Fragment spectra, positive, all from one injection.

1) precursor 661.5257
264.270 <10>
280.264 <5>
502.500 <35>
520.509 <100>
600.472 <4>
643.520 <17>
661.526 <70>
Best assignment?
Probably PE-Cer 34:1;O2, C36H73N2O6P, as [M+H]+. Elutes at 6.0 min.
Peaks: m/z 264.270 C18H34N+ | m/z 280.264 C18H34NO+ | m/z 502.500 C34H64NO+ | m/z 520.509 C34H66NO2+ | m/z 643.520 C36H72N2O5P+ (H2O lost) | m/z 661.526 C36H74N2O6P+ precursor

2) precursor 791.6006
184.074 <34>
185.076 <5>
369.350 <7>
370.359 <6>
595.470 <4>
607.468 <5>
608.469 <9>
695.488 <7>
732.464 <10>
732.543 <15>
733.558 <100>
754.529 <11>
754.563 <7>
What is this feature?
Ion formula probably C46H84N2O6P+. Elutes at 6.0 min.
Peaks: m/z 184.074 C5H15NO4P+ | m/z 369.350 C22H45N2O2+ | m/z 732.543 C44H77O6P+• | m/z 733.558 C44H78O6P+ (C2H6N2 lost)

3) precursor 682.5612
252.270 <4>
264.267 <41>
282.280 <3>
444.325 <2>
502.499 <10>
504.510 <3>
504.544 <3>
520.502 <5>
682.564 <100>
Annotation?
The ion is C40H76NO7+. Another ion of the same compound would help confirm this. Elutes at 6.2 min.

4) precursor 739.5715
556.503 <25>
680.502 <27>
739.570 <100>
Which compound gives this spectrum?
C40H81N2NaO6P+; most likely C40H81N2O6P as [M+Na]+. No structure assigned. Class: Sphingolipids. Elutes at 6.2 min.
Peaks: m/z 680.502 C37H72NNaO6P+ (C3H9N lost) | m/z 739.570 C40H81N2NaO6P+ precursor

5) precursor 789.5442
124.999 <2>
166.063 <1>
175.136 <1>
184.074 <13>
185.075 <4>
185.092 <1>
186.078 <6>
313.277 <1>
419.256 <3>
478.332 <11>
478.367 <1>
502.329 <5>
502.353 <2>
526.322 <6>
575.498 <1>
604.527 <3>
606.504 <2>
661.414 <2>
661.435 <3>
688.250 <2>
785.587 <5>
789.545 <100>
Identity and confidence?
Ion formula probably C42H79NO10P+. The selected precursor is its M+1 isotope peak. Elutes at 6.2 min.

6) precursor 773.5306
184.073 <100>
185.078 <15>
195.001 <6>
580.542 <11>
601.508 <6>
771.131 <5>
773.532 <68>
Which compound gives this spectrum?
Ion formula probably C45H75NO7P+. The selected precursor is its M+1 isotope peak. Elutes at 6.4 min.

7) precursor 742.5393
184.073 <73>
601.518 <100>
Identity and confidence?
Ion formula probably C41H77NO8P+. Elutes at 6.5 min.
Peaks: m/z 184.073 C5H15NO4P+ | m/z 601.518 C39H69O4+

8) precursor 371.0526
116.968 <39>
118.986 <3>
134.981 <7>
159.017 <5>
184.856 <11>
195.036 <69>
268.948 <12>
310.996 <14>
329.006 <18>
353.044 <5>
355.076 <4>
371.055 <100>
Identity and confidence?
Reads as metal adduct ion. Elutes at 6.6 min.

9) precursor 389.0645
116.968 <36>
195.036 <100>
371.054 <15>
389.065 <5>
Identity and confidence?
Possibly a dimer of the ion at 195.036. Neutral losses: H2O to 371.054. Elutes at 6.6 min.

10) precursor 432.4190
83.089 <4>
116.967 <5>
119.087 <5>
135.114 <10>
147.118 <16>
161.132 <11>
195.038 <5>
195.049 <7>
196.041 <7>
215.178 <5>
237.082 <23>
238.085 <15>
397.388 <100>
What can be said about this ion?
By mass alone: 161.132 C12H17+, 147.118 C11H15+. Elutes at 6.6 min.

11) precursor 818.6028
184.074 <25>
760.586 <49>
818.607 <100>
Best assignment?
Ion formula probably C48H85NO7P+. A better scan would help confirm this. Elutes at 6.6 min.

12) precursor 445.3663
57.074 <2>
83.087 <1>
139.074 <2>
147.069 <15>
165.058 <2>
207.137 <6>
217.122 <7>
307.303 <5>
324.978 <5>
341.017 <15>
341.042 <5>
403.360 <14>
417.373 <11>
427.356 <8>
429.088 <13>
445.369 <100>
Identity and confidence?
Ion formula probably C29H49O3+. A better scan would help confirm this. Elutes at 6.7 min.

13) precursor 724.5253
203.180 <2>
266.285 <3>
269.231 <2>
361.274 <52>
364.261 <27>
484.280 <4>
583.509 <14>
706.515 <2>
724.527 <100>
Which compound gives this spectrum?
Tentatively the lipid PE O-36:5 (C41H74NO7P, [M+H]+). Elutes at 6.7 min.
Peaks: m/z 203.180 C15H23+ | m/z 266.285 C18H36N+ | m/z 361.274 C23H37O3+ | m/z 364.261 C18H39NO4P+ | m/z 484.280 C25H43NO6P+ | m/z 583.509 C39H67O3+ | m/z 706.515 C41H73NO6P+ (H2O lost) | m/z 724.527 C41H75NO7P+ precursor

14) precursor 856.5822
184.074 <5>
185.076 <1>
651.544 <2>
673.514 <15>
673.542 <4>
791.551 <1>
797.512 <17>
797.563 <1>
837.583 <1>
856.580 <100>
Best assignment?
Probably PC 40:6, C48H84NO8P, as [M+Na]+. A better scan would help confirm this. Elutes at 6.8 min.
Peaks: m/z 797.512 C45H75NaO8P+ (C3H9N lost) | m/z 856.580 C48H84NNaO8P+ precursor

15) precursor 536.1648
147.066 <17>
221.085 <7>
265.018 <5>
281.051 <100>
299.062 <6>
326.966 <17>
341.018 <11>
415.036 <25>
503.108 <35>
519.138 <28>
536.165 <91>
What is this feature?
Reads as siloxane background ion. Elutes at 6.9 min.

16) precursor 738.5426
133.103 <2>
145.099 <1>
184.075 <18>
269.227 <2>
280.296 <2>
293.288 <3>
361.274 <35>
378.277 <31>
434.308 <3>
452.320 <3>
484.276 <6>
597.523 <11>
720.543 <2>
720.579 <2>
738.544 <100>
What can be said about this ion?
Ion formula probably C42H77NO7P+. The call may need more than this one scan. Elutes at 6.9 min.
Peaks: m/z 269.227 C20H29+ | m/z 361.274 C23H37O3+ | m/z 378.277 C19H41NO4P+ | m/z 597.523 C40H69O3+ | m/z 738.544 C42H77NO7P+ precursor

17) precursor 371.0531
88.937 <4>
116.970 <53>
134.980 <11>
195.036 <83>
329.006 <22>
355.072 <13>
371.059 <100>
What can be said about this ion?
Reads as metal adduct ion. Elutes at 7.0 min.

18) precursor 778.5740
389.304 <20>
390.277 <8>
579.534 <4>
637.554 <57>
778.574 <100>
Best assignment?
The ion is C45H81NO7P+. Elutes at 7.2 min.

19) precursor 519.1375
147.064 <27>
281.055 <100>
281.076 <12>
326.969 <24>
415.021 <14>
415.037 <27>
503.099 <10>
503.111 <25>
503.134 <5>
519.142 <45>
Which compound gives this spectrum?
Reads as siloxane background ion. Elutes at 7.3 min.

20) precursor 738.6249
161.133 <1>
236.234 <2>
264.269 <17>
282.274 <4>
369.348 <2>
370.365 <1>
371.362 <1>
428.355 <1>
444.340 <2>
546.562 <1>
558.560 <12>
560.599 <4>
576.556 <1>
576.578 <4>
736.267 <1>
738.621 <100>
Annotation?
Probably HexCer 38:1;O2, C44H85NO8, as [M+H-H2O]+. A better scan would help confirm this. Elutes at 7.4 min.
Peaks: m/z 161.133 C12H17+ | m/z 264.269 C18H34N+ | m/z 546.562 C37H72NO+ | m/z 558.560 C38H72NO+ | m/z 738.621 C44H84NO7+ precursor

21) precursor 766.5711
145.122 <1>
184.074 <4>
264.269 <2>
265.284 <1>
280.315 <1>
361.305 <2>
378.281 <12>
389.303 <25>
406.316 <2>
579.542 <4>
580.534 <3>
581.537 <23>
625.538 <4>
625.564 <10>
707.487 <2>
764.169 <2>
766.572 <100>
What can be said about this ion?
The ion is C44H81NO7P+. Elutes at 7.4 min.

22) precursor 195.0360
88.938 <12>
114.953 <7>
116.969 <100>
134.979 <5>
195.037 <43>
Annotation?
Reads as inorganic or metal-containing ion. Elutes at 7.5 min.

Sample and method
Species: Rattus norvegicus
Study design: Plasma from obese breast cancer survivors in a clinical weight loss study (low carbohydrate or low fat diet) was profiled by LC-MS, alongside rat plasma and mammary fat pad tissue from a parallel weight loss model.
Material: plasma
Method: QTOF positive mode
Project: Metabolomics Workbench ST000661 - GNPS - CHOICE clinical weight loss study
